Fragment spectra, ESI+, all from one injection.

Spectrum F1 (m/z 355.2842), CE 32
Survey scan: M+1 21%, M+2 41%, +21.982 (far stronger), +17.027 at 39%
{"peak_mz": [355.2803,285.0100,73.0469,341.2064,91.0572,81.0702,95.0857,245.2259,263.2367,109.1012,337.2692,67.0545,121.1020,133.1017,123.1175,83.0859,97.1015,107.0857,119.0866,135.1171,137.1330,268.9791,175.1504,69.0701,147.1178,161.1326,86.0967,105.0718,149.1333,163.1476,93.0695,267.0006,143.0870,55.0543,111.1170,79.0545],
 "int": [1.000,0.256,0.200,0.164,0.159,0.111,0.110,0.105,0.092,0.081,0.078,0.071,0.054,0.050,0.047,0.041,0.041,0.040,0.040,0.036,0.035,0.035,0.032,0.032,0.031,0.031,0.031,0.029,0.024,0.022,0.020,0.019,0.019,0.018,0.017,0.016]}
Fragments with one fitting formula: 137.1330 C10H17+, 135.1171 C10H15+, 133.1017 C10H13+, 123.1175 C9H15+, 111.1170 C8H15+, 109.1012 C8H13+, 107.0857 C8H11+, 97.1015 C7H13+, 95.0857 C7H11+, 93.0695 C7H9+, 86.0967 C5H12N+, 83.0859 C6H11+, 81.0702 C6H9+, 79.0545 C6H7+, 69.0701 C5H9+, 67.0545 C5H7+, 55.0543 C4H7+. Eluted at 16.0 min.

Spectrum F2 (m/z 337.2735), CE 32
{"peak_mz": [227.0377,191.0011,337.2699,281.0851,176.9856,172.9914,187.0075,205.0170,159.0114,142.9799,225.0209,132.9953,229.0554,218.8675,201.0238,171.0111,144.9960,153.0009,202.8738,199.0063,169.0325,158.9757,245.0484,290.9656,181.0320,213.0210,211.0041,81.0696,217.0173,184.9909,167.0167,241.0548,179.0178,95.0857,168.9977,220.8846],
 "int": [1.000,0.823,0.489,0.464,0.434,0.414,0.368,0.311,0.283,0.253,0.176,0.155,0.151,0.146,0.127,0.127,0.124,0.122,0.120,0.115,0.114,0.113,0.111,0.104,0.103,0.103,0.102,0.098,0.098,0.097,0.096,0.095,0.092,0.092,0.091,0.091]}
Composition C21H37O3+; not identified further. Another ion of the same compound would help confirm this. Some main peaks are unassigned, so the spectrum may be mixed. The spectrum may be mixed. Eluted at 16.0 min.

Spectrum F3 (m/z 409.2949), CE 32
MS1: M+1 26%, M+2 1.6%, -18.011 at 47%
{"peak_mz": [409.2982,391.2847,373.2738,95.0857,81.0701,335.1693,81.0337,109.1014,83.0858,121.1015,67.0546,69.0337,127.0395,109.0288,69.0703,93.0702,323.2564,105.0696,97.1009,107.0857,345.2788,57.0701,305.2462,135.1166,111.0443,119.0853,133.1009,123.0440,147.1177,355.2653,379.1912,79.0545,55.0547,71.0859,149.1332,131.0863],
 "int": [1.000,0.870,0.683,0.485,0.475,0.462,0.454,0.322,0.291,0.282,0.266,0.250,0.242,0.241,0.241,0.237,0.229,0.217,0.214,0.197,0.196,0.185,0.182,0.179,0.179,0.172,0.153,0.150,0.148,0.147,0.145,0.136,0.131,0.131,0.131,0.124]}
Precursor loses H2O to 391.2847, 2 H2O to 373.2738, CH2O2 + H2O to 345.2788. Fragments with one fitting formula: 135.1166 C10H15+, 133.1009 C10H13+, 127.0395 C6H7O3+, 123.0440 C7H7O2+, 121.1015 C9H13+, 119.0853 C9H11+, 111.0443 C6H7O2+, 109.1014 C8H13+, 109.0288 C6H5O2+, 107.0857 C8H11+, 105.0696 C8H9+, 97.1009 C7H13+, 95.0857 C7H11+, 93.0702 C7H9+, 83.0858 C6H11+, 81.0701 C6H9+, 81.0337 C5H5O+, 79.0545 C6H7+, 71.0859 C5H11+, 69.0703 C5H9+, 69.0337 C4H5O+, 67.0546 C5H7+, 57.0701 C4H9+, 55.0547 C4H7+. Eluted at 16.0 min.

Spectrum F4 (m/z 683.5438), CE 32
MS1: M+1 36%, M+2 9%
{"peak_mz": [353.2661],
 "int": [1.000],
 "label": ["C19H38NaO4+"]}
Ion formula probably C38H76NaO8+. Eluted at 16.1 min.

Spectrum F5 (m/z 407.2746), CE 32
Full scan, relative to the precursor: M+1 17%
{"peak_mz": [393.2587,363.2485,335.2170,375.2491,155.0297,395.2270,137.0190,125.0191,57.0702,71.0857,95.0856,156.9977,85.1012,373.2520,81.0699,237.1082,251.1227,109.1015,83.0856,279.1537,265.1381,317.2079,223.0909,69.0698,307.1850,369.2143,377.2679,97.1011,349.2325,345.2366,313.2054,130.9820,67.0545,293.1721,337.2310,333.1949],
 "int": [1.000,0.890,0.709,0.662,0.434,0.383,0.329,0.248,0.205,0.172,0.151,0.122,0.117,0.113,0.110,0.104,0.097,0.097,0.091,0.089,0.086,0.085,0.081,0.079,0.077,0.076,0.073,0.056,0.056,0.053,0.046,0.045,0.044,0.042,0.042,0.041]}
Precursor loses CH4O to 375.2491. Fragments with one fitting formula: 109.1015 C8H13+, 97.1011 C7H13+, 95.0856 C7H11+, 85.1012 C6H13+, 83.0856 C6H11+, 81.0699 C6H9+, 71.0857 C5H11+, 69.0698 C5H9+, 57.0702 C4H9+. Tentative formulas, best first: C19H39N2O7+ (score 0.18, explains 81%). Eluted at 16.1 min.

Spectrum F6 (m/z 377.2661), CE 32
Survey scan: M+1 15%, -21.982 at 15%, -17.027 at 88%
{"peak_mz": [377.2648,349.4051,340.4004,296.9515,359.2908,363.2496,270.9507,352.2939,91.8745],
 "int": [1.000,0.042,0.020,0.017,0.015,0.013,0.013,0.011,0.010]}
Composition C21H38NaO4+; not identified further. Another ion of the same compound would help confirm this. Eluted at 16.1 min.

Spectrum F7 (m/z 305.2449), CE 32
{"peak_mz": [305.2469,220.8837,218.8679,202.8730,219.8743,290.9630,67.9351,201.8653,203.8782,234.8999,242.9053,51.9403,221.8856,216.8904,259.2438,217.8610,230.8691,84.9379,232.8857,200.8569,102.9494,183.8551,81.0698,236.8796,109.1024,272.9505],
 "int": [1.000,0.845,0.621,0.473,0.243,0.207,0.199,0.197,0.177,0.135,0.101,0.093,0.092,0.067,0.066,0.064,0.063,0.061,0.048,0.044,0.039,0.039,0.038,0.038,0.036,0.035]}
Composition C18H34NaO2+; not identified further. Another ion of the same compound would help confirm this. Some main peaks are unassigned, so the spectrum may be mixed. The spectrum may be mixed. Eluted at 16.1 min.

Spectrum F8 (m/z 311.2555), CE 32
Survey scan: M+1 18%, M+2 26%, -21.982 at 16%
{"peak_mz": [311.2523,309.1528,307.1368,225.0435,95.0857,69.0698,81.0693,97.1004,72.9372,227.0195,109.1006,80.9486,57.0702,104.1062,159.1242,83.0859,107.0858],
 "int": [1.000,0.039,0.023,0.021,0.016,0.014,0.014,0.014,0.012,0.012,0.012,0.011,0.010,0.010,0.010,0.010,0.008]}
Fragments with one fitting formula: 159.1242 C6H15N4O+, 107.0858 C8H11+, 95.0857 C7H11+, 83.0859 C6H11+, 69.0698 C5H9+, 57.0702 C4H9+. Eluted at 16.1 min.

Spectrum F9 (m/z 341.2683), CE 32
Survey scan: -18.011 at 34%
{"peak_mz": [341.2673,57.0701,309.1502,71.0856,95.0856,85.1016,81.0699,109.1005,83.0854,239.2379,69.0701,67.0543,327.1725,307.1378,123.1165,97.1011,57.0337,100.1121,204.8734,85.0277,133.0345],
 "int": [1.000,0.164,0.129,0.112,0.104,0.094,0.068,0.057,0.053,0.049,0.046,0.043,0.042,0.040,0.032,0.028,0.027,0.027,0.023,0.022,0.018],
 "label": ["precursor","C4H9+","","C5H11+","C7H11+","C6H13+","C6H9+","C8H13+","C6H11+","C16H31O+","C5H9+","C5H7+","","","C9H15+","C7H13+","C3H5O+","","","C4H5O2+",""]}
Ion formula probably C20H37O4+. The call may need more than this one scan. Eluted at 16.1 min.

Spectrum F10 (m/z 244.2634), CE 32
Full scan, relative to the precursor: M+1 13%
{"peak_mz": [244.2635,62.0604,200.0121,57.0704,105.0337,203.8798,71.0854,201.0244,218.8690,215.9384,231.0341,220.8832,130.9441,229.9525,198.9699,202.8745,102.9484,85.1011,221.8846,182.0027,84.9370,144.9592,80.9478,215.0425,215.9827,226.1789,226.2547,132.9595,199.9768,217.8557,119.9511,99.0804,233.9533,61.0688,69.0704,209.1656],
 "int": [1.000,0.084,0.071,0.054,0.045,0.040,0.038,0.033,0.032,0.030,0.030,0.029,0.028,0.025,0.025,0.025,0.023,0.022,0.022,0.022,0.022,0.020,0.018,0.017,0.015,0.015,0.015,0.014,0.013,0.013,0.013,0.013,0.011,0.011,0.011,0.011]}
C15H34NO+; most likely C15H33NO as [M+H]+. No structure assigned. Eluted at 16.1 min.

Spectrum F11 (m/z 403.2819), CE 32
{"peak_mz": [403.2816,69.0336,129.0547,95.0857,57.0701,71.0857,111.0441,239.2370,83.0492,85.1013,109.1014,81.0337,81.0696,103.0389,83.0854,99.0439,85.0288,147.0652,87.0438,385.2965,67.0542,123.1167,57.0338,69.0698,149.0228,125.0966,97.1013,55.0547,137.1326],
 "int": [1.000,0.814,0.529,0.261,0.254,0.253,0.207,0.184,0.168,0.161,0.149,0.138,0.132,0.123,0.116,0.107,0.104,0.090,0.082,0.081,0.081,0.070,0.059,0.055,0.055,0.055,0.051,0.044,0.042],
 "label": ["precursor","C4H5O+","C6H9O3+","C7H11+","C4H9+","C5H11+","C6H7O2+","C16H31O+","C5H7O+","C6H13+","C8H13+","C5H5O+","C6H9+","C4H7O3+","C6H11+","C5H7O2+","C4H5O2+","C6H11O4+","C4H7O2+","","C5H7+","C9H15+","C3H5O+","C5H9+","","C8H13O+","C7H13+","C4H7+","C10H17+"]}
Ion formula probably C23H40NaO4+. Another ion of the same compound would help confirm this. The spectrum may be mixed. Eluted at 16.1 min.

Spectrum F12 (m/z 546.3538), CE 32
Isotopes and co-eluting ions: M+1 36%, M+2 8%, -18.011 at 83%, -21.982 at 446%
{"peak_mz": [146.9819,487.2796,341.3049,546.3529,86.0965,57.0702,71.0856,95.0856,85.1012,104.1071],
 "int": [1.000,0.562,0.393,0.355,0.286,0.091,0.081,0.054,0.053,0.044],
 "label": ["C2H5NaO4P+","C23H45NaO7P+ (loss of C3H9N)","C21H41O3+","precursor","C5H12N+","C4H9+","C5H11+","C7H11+","C6H13+","C5H14NO+"]}
C26H54NNaO7P+; most likely C26H54NO7P as [M+Na]+. No structure assigned. Eluted at 16.1 min.

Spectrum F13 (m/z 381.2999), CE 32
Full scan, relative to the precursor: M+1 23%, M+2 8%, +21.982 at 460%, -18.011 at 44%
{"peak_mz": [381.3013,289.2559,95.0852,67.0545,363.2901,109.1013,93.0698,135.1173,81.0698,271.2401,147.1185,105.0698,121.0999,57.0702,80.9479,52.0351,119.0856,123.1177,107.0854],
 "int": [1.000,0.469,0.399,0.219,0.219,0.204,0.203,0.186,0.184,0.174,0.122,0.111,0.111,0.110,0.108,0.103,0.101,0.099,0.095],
 "label": ["precursor","","C7H11+","C5H7+","C23H39O3+ (loss of H2O)","C8H13+","C7H9+","C10H15+","C6H9+","","","C8H9+","","C4H9+","","","C9H11+","C9H15+","C8H11+"]}
Composition C23H41O4+; not identified further. Eluted at 16.1 min.

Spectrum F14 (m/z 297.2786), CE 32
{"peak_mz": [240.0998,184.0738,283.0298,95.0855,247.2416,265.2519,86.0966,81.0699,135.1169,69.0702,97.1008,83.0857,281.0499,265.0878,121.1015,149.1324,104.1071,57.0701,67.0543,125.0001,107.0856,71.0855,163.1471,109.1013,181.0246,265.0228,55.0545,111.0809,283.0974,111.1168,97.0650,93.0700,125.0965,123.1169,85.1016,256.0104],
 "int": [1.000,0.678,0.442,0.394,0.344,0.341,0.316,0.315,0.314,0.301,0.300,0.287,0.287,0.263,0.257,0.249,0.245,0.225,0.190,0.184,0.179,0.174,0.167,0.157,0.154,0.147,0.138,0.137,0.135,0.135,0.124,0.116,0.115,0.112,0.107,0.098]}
Precursor loses CH4O to 265.2519. Fragments with one fitting formula: 125.0965 C8H13O+, 123.1169 C9H15+, 111.1168 C8H15+, 111.0809 C7H11O+, 109.1013 C8H13+, 97.1008 C7H13+, 97.0650 C6H9O+, 95.0855 C7H11+, 93.0700 C7H9+, 86.0966 C5H12N+, 85.1016 C6H13+, 83.0857 C6H11+, 81.0699 C6H9+, 71.0855 C5H11+, 69.0702 C5H9+, 67.0543 C5H7+, 57.0701 C4H9+, 55.0545 C4H7+. The spectrum may be mixed. Eluted at 16.1 min.

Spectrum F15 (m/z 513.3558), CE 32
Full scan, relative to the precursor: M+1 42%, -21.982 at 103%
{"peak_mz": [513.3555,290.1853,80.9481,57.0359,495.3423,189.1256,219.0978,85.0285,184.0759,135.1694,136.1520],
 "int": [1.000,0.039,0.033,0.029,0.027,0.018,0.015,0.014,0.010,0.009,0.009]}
Composition C30H50NaO5+; not identified further. Another ion of the same compound would help confirm this. Eluted at 16.1 min.

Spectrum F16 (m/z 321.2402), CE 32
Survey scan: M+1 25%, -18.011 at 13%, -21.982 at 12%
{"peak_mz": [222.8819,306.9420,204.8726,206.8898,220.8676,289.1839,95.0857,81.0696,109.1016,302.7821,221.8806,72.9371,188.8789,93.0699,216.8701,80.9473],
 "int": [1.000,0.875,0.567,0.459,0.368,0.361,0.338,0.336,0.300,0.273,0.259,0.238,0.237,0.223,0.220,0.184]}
Composition C18H34NaO3+; not identified further. Another ion of the same compound would help confirm this. Eluted at 16.1 min.

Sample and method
Organism or sample type: Homo sapiens
Acquired on: Thermo Q Exactive HF-X Orbitrap
This injection: run type: standard; material: NIST SRM 1950 blood plasma; chromatography: Reversed phase; Acquity UPLC HSS T3 C18 (100 x 2.1mm, 1.8um)
Project: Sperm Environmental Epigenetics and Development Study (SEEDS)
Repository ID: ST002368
